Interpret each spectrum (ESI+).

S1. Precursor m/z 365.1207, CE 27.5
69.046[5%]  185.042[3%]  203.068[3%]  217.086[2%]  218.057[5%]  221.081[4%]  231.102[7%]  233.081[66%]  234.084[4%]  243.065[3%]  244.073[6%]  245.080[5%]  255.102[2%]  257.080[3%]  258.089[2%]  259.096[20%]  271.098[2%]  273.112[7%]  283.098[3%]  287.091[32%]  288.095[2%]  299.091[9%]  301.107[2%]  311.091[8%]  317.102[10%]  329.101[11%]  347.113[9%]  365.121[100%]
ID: Ion formula probably C16H22NaO8+.
Assigned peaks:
185.042 C6H10NaO5+
203.068 C10H12NaO3+
221.081 C12H13O4+
231.102 C14H15O3+
233.081 C13H13O4+
243.065 C14H11O4+
245.080 C14H13O4+
257.080 C13H14NaO4+
259.096 C15H15O4+
273.112 C16H17O4+
287.091 C16H15O5+
365.121 precursor

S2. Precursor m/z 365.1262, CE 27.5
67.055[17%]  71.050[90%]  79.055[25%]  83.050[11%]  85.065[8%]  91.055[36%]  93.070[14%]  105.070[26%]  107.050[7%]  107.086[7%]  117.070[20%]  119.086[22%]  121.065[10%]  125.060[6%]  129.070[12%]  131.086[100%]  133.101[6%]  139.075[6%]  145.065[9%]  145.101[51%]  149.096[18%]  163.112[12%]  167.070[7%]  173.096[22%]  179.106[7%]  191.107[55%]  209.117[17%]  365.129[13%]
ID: Fragments with one fitting formula: 163.112 C11H15O+, 149.096 C10H13O+, 145.101 C11H13+, 133.101 C10H13+, 131.086 C10H11+, 129.070 C10H9+, 125.060 C7H9O2+, 121.065 C8H9O+, 119.086 C9H11+, 117.070 C9H9+, 107.086 C8H11+, 107.050 C7H7O+, 105.070 C8H9+, 93.070 C7H9+, 91.055 C7H7+, 85.065 C5H9O+, 83.050 C5H7O+, 79.055 C6H7+. Commonly read as 91.055 (benzyl or tropylium), though other structures fit.

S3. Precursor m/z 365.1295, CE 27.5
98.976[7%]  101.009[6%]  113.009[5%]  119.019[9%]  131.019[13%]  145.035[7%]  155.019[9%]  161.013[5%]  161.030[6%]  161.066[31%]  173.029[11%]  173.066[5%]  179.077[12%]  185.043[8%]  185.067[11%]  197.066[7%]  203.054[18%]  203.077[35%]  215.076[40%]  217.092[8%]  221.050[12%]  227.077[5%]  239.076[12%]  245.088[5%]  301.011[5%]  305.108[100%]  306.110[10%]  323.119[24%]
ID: Mass differences fit C2H2O to 323.119, C2H4O2 to 305.108, C6H10O5 to 203.077, C6H12O6 to 185.067.

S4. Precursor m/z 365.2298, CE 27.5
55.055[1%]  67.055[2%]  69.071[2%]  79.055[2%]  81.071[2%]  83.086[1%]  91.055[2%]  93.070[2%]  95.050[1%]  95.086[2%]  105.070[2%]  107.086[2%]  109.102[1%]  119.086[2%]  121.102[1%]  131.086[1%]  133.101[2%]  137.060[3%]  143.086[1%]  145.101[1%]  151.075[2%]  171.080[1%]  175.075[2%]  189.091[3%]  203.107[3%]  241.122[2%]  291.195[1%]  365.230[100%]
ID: Fragments with one fitting formula: 145.101 C11H13+, 143.086 C11H11+, 133.101 C10H13+, 131.086 C10H11+, 121.102 C9H13+, 119.086 C9H11+, 109.102 C8H13+, 107.086 C8H11+, 105.070 C8H9+, 95.086 C7H11+, 95.050 C6H7O+, 93.070 C7H9+, 91.055 C7H7+, 83.086 C6H11+, 81.071 C6H9+, 79.055 C6H7+, 69.071 C5H9+. Commonly read as 91.055 (benzyl or tropylium), though other structures fit.

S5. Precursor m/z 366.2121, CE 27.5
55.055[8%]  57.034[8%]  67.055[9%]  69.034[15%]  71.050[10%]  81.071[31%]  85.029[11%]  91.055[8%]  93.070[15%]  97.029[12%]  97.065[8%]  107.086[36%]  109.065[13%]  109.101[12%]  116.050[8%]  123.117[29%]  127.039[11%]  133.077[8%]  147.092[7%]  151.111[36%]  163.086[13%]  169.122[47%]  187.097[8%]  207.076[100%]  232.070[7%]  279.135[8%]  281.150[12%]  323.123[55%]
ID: C16H32NO8+; most likely C16H28O8 as [M+NH4]+. No structure assigned.
Assigned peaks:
55.055 C4H7+
57.034 C3H5O+
67.055 C5H7+
69.034 C4H5O+
71.050 C4H7O+
81.071 C6H9+
85.029 C4H5O2+
91.055 C7H7+
93.070 C7H9+
97.029 C5H5O2+
97.065 C6H9O+
107.086 C8H11+
109.065 C7H9O+
109.101 C8H13+
123.117 C9H15+
127.039 C6H7O3+
151.111 C10H15O+
169.122 C10H17O2+
187.097 C9H15O4+

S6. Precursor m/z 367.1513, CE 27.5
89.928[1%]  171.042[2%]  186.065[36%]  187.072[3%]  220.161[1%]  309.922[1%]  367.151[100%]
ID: Tentatively CC=Cc1ccc(OC(C)C(O)c2ccc(O)c(OC)c2)c(OC)c1 (C20H24O5, [M+Na]+).
Assigned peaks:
171.042 C9H8NaO2+
186.065 C10H11NaO2+•
367.151 precursor
Ranked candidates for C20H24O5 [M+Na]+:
CC=Cc1ccc(OC(C)C(O)c2ccc(O)c(OC)c2)c(OC)c1, p=58%
none of these, p=42%

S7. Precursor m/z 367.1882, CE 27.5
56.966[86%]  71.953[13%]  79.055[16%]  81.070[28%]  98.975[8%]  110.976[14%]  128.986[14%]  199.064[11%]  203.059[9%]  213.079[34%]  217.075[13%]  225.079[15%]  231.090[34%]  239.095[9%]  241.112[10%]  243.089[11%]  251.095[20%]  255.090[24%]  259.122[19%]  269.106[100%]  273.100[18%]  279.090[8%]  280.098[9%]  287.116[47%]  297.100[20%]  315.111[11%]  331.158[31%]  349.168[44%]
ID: Reads as metal adduct ion.

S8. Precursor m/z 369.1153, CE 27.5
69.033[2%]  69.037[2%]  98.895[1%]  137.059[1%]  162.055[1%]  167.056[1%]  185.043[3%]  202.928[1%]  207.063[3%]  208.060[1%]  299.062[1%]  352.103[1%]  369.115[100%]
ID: C15H22NaO9+; most likely C15H22O9 as [M+Na]+. No structure assigned.
Assigned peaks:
69.033 C4H5O+
185.043 C6H10NaO5+
207.063 C9H12NaO4+
369.115 precursor

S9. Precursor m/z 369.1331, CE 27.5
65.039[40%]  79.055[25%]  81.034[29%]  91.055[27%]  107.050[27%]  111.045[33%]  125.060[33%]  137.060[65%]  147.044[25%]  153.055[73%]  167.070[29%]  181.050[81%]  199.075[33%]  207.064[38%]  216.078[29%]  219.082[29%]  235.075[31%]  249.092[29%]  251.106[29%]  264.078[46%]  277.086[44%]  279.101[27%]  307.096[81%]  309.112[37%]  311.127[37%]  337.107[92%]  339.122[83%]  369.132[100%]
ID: C21H21O6+; most likely C21H20O6 as [M+H]+. No structure assigned.
Assigned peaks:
65.039 C5H5+
79.055 C6H7+
81.034 C5H5O+
91.055 C7H7+
107.050 C7H7O+
111.045 C6H7O2+
125.060 C7H9O2+
137.060 C8H9O2+
147.044 C9H7O2+
153.055 C8H9O3+
167.070 C9H11O3+
181.050 C9H9O4+
199.075 C13H11O2+
216.078 C13H12O3+•
235.075 C16H11O2+
264.078 C17H12O3+•
277.086 C18H13O3+
279.101 C18H15O3+
307.096 C19H15O4+
309.112 C19H17O4+
311.127 C19H19O4+
337.107 C20H17O5+
369.132 precursor

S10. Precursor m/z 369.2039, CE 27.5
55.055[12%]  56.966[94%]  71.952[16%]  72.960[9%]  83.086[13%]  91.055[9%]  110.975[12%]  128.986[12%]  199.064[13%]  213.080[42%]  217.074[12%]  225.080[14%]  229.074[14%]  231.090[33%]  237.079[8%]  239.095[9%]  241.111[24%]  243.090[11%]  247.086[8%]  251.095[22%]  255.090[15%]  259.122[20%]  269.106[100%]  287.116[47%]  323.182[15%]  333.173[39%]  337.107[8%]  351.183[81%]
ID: Reads as metal adduct ion.

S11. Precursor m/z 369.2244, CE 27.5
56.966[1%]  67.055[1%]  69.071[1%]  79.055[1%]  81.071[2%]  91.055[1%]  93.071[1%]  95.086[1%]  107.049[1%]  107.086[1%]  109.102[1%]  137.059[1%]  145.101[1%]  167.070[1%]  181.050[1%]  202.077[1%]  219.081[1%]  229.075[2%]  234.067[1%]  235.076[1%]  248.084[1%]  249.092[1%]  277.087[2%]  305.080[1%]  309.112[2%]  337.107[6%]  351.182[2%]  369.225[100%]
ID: Fragments with one fitting formula: 145.101 C11H13+, 109.102 C8H13+, 107.086 C8H11+, 107.049 C7H7O+, 95.086 C7H11+, 93.071 C7H9+, 91.055 C7H7+, 67.055 C5H7+. Commonly read as 91.055 (benzyl or tropylium), though other structures fit.

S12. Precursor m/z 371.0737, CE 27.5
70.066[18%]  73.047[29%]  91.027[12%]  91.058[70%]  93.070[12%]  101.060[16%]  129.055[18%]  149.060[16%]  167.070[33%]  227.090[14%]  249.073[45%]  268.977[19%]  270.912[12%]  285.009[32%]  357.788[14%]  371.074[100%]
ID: Fragments with one fitting formula: 129.055 C6H9O3+, 101.060 C5H9O2+, 93.070 C7H9+, 70.066 C4H8N+. Commonly read as 70.066 (proline immonium), though other structures fit.

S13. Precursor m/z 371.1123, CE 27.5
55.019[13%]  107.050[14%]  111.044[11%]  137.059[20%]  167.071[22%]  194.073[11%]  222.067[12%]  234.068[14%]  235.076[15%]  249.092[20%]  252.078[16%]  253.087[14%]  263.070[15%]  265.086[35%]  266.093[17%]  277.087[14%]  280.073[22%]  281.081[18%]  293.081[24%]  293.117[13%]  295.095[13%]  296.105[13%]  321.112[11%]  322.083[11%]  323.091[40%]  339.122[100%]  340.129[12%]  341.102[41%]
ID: Composition C20H19O7+; not identified further.
Assigned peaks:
55.019 C3H3O+
107.050 C7H7O+
111.044 C6H7O2+
137.059 C8H9O2+
167.071 C9H11O3+
194.073 C14H10O+•
222.067 C15H10O2+•
234.068 C16H10O2+•
235.076 C16H11O2+
249.092 C17H13O2+
252.078 C16H12O3+•
253.087 C16H13O3+
263.070 C17H11O3+
265.086 C17H13O3+
266.093 C17H14O3+•
277.087 C18H13O3+
280.073 C17H12O4+•
281.081 C17H13O4+
293.081 C18H13O4+
293.117 C19H17O3+
296.105 C18H16O4+•
322.083 C19H14O5+•
323.091 C19H15O5+
341.102 C19H17O6+
Ranked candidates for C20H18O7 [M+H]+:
COc1cc(C2OC3c4cc(O)c(OC)cc4C4OC(=O)C2C43)ccc1O, p=6%
COC(=O)C1(Cc2ccc(O)cc2)OC(=O)C(OC)=C1c1ccc(O)cc1, p=6%
Styraxin, COc1cc(C2OCC3C(c4ccc5c(c4)OCO5)OC(=O)C23)ccc1O, p=5%
DCA-CL, COc1cc(C2Oc3c(OC)cc(C=CC(=O)O)cc3C2C=O)ccc1O, p=4%
none of these, p=79%

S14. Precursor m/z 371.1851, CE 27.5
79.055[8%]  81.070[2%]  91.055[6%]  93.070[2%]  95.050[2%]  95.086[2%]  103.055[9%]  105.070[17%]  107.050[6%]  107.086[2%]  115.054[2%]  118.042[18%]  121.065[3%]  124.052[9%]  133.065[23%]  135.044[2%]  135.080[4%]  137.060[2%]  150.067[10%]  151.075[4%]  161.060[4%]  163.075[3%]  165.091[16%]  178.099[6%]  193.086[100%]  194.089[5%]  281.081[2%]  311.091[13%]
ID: Tentatively C=CCc1cc(OC)c(OC(C)C(O)c2ccc(OC)c(OC)c2)c(OC)c1 (C22H28O6, [M+H-H2O]+).
Assigned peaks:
79.055 C6H7+
91.055 C7H7+
103.055 C8H7+
105.070 C8H9+
107.050 C7H7O+
118.042 C8H6O+•
133.065 C9H9O+
135.080 C9H11O+
150.067 C9H10O2+•
161.060 C10H9O2+
165.091 C10H13O2+
193.086 C11H13O3+
Ranked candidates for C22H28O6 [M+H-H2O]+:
C=CCc1cc(OC)c(OC(C)C(O)c2ccc(OC)c(OC)c2)c(OC)c1, p=54%
C=CCc1cc(OC)c(OC(C)C(OC)c2ccc(O)c(OC)c2)c(OC)c1, p=11%
none of these, p=35%

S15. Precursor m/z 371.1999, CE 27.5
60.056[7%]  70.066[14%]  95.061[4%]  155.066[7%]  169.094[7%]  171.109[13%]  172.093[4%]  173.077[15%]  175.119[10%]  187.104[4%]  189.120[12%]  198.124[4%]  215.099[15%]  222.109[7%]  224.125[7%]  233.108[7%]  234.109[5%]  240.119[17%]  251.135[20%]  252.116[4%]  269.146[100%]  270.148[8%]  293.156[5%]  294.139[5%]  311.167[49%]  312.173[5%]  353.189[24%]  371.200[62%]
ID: Tentative formulas, best first: C18H31N2O4S+, score 0.20. Mass differences fit H2O to 353.189.

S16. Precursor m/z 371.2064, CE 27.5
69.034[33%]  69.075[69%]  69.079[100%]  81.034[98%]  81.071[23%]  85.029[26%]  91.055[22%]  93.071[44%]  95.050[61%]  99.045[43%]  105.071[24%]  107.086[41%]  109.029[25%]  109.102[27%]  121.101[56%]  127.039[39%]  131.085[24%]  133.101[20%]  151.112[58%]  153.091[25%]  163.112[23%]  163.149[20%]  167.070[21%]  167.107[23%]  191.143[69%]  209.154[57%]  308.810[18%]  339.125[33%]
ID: Ion formula probably C19H31O7+.
Assigned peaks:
69.034 C4H5O+
81.034 C5H5O+
81.071 C6H9+
85.029 C4H5O2+
91.055 C7H7+
93.071 C7H9+
95.050 C6H7O+
99.045 C5H7O2+
105.071 C8H9+
107.086 C8H11+
109.029 C6H5O2+
109.102 C8H13+
121.101 C9H13+
127.039 C6H7O3+
131.085 C10H11+
133.101 C10H13+
151.112 C10H15O+
153.091 C9H13O2+
163.112 C11H15O+
163.149 C12H19+
167.070 C9H11O3+
167.107 C10H15O2+
191.143 C13H19O+
209.154 C13H21O2+

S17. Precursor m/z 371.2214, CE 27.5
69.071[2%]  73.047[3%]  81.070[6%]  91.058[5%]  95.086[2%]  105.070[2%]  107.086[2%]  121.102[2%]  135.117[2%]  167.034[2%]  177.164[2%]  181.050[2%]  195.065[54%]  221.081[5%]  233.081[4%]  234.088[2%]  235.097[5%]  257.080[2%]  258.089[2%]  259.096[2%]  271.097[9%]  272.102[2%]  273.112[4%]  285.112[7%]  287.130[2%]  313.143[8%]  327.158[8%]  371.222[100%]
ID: Ion formula probably C23H31O4+.
Assigned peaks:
81.070 C6H9+
105.070 C8H9+
181.050 C9H9O4+
195.065 C10H11O4+
221.081 C12H13O4+
233.081 C13H13O4+
235.097 C13H15O4+
271.097 C16H15O4+
273.112 C16H17O4+
285.112 C17H17O4+
313.143 C19H21O4+
371.222 precursor

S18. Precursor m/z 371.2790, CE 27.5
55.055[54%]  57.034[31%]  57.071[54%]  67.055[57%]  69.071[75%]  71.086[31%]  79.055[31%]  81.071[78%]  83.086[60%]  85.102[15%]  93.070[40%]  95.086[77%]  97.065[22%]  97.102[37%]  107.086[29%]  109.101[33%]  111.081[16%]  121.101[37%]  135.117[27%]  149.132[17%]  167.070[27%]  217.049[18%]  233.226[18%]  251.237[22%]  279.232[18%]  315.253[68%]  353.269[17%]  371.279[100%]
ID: Ion formula probably C21H39O5+.
Assigned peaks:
55.055 C4H7+
57.034 C3H5O+
57.071 C4H9+
67.055 C5H7+
69.071 C5H9+
71.086 C5H11+
79.055 C6H7+
81.071 C6H9+
83.086 C6H11+
85.102 C6H13+
93.070 C7H9+
95.086 C7H11+
97.065 C6H9O+
97.102 C7H13+
107.086 C8H11+
109.101 C8H13+
111.081 C7H11O+
121.101 C9H13+
135.117 C10H15+
149.132 C11H17+
167.070 C9H11O3+
233.226 C17H29+
251.237 C17H31O+
279.232 C18H31O2+
315.253 C18H35O4+
353.269 C21H37O4+
371.279 precursor

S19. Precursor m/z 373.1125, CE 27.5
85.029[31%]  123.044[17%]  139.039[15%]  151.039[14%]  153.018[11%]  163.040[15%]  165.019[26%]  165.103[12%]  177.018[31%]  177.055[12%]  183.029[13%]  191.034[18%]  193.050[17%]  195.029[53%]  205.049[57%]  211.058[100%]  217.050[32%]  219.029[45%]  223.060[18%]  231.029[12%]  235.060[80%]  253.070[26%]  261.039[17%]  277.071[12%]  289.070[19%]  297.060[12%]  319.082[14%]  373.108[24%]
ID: Mass differences fit 3 H2O to 319.082, C6H12O6 to 193.050. Fragments with one fitting formula: 165.103 C9H13N2O+, 139.039 C7H7O3+, 123.044 C7H7O2+, 85.029 C4H5O2+.

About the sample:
Species named by the depositors: Callistemon rigidus
MS platform: Q Exactive
Project: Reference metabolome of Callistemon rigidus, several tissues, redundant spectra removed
